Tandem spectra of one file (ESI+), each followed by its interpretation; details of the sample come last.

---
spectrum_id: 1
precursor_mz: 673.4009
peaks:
- [79.0566, 0.063]
- [93.0694, 0.098, "C7H9+"]
- [133.0871, 0.297]
- [177.1082, 0.115]
- [215.1268, 1.000, "C11H19O4+"]
- [216.1351, 0.106]
- [221.1375, 0.084, "C10H21O5+"]
- [259.1552, 0.191, "C13H23O5+"]
- [262.1309, 0.052]
- [270.9340, 0.091]
- [275.1834, 0.084, "C14H27O5+"]
- [303.1820, 0.082]
- [318.2048, 0.066]
- [331.1794, 0.068]
- [347.2048, 0.075, "C17H31O7+"]
- [349.0925, 0.088, "C17H17O8+"]
- [356.1699, 0.054]
- [363.2175, 0.054, "C21H31O5+"]
- [368.1833, 0.064]
- [391.2387, 0.127]
- [436.2358, 0.055]
- [458.1500, 0.088]
- [536.6640, 0.052]
- [649.3494, 0.061]
- [655.3884, 0.186, "C31H59O14+"]
- [656.3771, 0.116]
- [666.9038, 0.064]
- [673.4037, 0.191, "C31H61O15+ (precursor)"]
Tentative composition C31H61O15+. This scan alone may not settle the call. Estimated probability 0.80. Retention time: 237 s.

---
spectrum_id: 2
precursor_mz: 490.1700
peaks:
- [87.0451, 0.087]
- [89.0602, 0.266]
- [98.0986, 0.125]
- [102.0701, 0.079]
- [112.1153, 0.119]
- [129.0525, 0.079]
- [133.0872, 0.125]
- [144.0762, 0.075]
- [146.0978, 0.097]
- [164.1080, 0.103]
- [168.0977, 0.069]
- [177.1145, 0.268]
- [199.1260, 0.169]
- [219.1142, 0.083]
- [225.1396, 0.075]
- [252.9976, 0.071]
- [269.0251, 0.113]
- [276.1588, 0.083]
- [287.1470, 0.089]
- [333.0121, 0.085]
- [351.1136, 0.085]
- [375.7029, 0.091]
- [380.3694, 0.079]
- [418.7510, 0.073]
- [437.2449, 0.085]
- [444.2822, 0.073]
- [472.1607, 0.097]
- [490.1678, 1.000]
Precursor loses H2O to 472.1607. Low-mass fragments fit 144.0762 C5H10N3O2+, 89.0602 C4H9O2+. Possible markers: 89.0602 (polyethylene glycol unit). No formula scored well. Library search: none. Retention time: 238 s.

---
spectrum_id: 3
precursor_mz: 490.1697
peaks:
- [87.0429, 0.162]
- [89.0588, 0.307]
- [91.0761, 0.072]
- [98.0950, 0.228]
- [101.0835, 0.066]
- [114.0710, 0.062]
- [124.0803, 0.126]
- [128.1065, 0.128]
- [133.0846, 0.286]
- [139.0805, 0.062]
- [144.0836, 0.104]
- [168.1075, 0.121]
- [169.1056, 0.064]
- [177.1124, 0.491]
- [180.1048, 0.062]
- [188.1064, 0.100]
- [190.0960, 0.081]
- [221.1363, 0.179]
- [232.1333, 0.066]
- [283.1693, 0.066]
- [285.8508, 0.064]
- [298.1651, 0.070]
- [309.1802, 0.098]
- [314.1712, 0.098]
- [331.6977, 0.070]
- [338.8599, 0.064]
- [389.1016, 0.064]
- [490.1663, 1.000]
Low-mass fragments fit 91.0761 C4H11O2+, 89.0588 C4H9O2+, 87.0429 C4H7O2+. Possible markers: 89.0588 (polyethylene glycol unit). No formula scored well. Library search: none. Retention time: 238 s.

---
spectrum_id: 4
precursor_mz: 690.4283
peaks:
- [89.0590, 0.047, "C4H9O2+"]
- [91.0782, 0.037]
- [125.0990, 0.060]
- [131.1116, 0.060]
- [133.0877, 0.116]
- [144.9592, 0.051]
- [197.1174, 0.062, "C11H17O3+"]
- [198.1167, 0.050]
- [210.1256, 0.050]
- [215.0627, 0.041]
- [215.1296, 1.000, "C14H17NO+•"]
- [216.1331, 0.153]
- [241.1438, 0.064, "C13H21O4+"]
- [259.1531, 0.129, "C13H23O5+"]
- [303.1830, 0.051]
- [347.2040, 0.040, "C17H31O7+"]
- [392.1454, 0.044]
- [466.2268, 0.038]
- [579.3815, 0.040]
- [581.1114, 0.041]
- [638.0460, 0.041]
- [663.8990, 0.045]
- [673.4002, 0.085, "C31H61O15+"]
- [674.4314, 0.048]
- [675.4168, 0.047]
- [688.4142, 0.040]
- [688.4750, 0.041]
- [690.4263, 0.684, "C31H64NO15+ (precursor)"]
Tentative composition C31H64NO15+. This ion alone may not settle the call. Estimated probability 0.75. Retention time: 239 s.

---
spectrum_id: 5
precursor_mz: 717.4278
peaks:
- [115.0760, 0.077, "C6H11O2+"]
- [131.0842, 0.050]
- [133.0854, 0.165]
- [175.0914, 0.075]
- [186.0761, 0.049]
- [190.9496, 0.050]
- [197.1236, 0.096]
- [198.1141, 0.052]
- [210.1293, 0.059]
- [215.0956, 0.055]
- [215.1272, 1.000, "C11H19O4+"]
- [216.1313, 0.047]
- [241.1461, 0.054]
- [243.1848, 0.049]
- [259.1517, 0.151]
- [287.0186, 0.060]
- [303.1777, 0.101, "C15H27O6+"]
- [309.1385, 0.052]
- [373.2296, 0.050]
- [385.0546, 0.049]
- [418.9711, 0.059]
- [452.6839, 0.049]
- [465.1657, 0.050]
- [466.1671, 0.065]
- [484.0157, 0.049]
- [537.0070, 0.055]
- [699.4136, 0.094, "C33H63O15+"]
- [717.4227, 0.210, "C33H65O16+ (precursor)"]
Likely formula C33H64O16 ([M+H]+, ion C33H65O16+). This scan alone may not settle the call. Estimated probability 0.88. Retention time: 239 s.
Chance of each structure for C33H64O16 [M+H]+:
  O=C(O)CCCCCCCC(=O)OCCOCCOCCOCCOCCOCCOCCOCCOCCOCCOCCOCCO (in silico) (7%)
  O=C(CCCCCCCC(=O)OCCOCCOCCOCCOCCOCCO)OCCOCCOCCOCCOCCOCCO (in silico) (3%)
  something else (90%)

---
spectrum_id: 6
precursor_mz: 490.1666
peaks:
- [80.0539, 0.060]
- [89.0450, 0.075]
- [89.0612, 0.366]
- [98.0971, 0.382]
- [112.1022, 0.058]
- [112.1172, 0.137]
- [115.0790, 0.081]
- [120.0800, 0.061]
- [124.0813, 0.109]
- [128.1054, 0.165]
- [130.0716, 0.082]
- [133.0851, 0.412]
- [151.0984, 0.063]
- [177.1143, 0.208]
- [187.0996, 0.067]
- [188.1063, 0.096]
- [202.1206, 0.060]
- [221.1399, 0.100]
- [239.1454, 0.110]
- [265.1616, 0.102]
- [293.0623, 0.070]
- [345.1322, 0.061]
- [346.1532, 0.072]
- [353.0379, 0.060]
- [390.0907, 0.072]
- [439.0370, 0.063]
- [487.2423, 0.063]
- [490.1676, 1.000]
Low-mass fragments fit 120.0800 C8H10N+, 98.0971 C6H12N+. No formula scored well. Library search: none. Retention time: 240 s.

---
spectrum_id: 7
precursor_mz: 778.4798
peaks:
- [87.0458, 0.022]
- [89.0600, 0.123, "C4H9O2+"]
- [133.0860, 0.034]
- [134.0905, 0.030]
- [135.0401, 0.023]
- [178.1156, 0.022]
- [213.1397, 0.024]
- [215.1292, 0.622, "C14H17NO+•"]
- [216.1280, 0.061]
- [217.1345, 0.028]
- [259.1545, 0.161, "C13H23O5+"]
- [267.1118, 0.023]
- [281.1125, 0.022]
- [283.1481, 0.020]
- [303.1823, 0.042]
- [347.2038, 0.064, "C17H31O7+"]
- [391.2345, 0.021]
- [509.2769, 0.025]
- [567.2123, 0.031]
- [593.3707, 0.022]
- [636.3066, 0.023]
- [688.4053, 0.022]
- [717.9424, 0.025]
- [719.0728, 0.023]
- [744.4562, 0.026]
- [761.3748, 0.025]
- [761.4514, 0.122, "C35H69O17+"]
- [778.4796, 1.000, "C35H72NO17+ (precursor)"]
Ion formula C35H72NO17+; adduct and structure open. This scan alone may not settle the call. Estimated probability 0.96. Retention time: 241 s.

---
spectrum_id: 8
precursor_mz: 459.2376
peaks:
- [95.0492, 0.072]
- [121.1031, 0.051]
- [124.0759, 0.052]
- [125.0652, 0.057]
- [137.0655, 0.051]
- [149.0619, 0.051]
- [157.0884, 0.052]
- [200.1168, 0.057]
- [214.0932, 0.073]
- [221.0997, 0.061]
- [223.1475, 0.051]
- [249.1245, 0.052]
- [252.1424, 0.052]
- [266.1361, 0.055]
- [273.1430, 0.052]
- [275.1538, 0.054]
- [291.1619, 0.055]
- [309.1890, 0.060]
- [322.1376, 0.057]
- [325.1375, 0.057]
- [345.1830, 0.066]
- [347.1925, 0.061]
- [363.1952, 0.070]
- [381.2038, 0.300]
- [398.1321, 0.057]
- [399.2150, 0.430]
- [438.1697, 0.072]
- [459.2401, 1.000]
Likely formula C26H34O7 ([M+H]+, ion C26H35O7+). Retention time: 242 s.

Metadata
Organism or sample type: Homo sapiens
Mass spectrometer: maXis
Study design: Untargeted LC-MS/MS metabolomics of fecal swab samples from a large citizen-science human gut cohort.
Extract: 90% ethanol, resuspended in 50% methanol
Material: feces
Clinical group: unhealthy (not otherwise specified)
Project: AmericanGut3K dataset
MassIVE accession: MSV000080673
